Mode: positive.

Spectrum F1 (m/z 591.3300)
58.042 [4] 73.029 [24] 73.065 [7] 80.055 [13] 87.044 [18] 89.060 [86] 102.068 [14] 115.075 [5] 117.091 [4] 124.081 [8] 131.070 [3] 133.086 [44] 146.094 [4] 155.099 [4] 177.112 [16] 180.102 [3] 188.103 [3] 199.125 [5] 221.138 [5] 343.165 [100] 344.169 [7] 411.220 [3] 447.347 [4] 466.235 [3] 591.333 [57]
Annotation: By mass alone: 89.060 C4H9O2+, 87.044 C4H7O2+, 73.065 C4H9O+, 73.029 C3H5O2+. Candidate ion formulas, none certain: C29H52O10P+ 0.11. Retention time: 4.3 min.

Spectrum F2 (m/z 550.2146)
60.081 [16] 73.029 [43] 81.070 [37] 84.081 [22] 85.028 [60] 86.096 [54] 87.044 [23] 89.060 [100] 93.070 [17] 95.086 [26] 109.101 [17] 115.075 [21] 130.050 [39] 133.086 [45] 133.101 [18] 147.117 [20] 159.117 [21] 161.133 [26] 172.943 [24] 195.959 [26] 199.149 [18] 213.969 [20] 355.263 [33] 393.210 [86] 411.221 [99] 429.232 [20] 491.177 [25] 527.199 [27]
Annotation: By mass alone: 161.133 C12H17+, 130.050 C5H8NO3+, 95.086 C7H11+, 89.060 C4H9O2+, 86.096 C5H12N+, 85.028 C4H5O2+, 81.070 C6H9+, 73.029 C3H5O2+. Retention time: 4.3 min.

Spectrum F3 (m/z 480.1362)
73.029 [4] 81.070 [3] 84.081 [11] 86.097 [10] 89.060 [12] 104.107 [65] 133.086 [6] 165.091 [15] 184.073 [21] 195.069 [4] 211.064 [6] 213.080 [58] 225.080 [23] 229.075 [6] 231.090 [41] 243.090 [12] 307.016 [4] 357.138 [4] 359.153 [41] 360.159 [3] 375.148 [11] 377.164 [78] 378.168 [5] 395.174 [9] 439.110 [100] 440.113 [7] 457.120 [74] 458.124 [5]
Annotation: By mass alone: 104.107 C5H14NO+, 89.060 C4H9O2+, 86.097 C5H12N+, 84.081 C5H10N+. Retention time: 4.3 min.

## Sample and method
Species: Homo sapiens
Mass spectrometer: Q Exactive
Study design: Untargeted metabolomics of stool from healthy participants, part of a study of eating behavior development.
Clinical group: healthy
Material: stool
Method: C18 RP-UHPLC, Q Exactive, positive mode
Extract: ethanol-water (9:1)
Dataset: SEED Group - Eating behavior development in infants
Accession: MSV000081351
